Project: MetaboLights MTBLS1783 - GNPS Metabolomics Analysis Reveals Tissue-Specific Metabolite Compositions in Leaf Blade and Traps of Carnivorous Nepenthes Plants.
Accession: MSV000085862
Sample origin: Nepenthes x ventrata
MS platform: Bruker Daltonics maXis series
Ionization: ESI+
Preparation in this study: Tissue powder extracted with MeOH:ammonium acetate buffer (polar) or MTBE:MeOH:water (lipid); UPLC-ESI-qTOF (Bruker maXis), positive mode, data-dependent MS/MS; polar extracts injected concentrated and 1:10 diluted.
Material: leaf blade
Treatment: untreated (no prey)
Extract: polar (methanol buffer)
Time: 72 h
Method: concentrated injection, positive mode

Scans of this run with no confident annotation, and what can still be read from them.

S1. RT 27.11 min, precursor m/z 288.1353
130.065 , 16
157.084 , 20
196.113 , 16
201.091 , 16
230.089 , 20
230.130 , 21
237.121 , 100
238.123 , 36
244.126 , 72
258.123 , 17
Small ions: 130.065 C9H8N+. Possible markers: 130.065 (indole methylene).

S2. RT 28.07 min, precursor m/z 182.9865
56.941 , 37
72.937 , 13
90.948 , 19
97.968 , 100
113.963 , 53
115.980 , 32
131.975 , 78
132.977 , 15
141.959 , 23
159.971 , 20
Likely inorganic or metal-containing ion. Estimated probability 0.65.

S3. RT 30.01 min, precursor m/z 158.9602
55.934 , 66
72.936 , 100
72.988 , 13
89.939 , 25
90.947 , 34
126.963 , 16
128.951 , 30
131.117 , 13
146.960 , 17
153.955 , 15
Likely inorganic or metal-containing ion. Estimated probability 0.80.
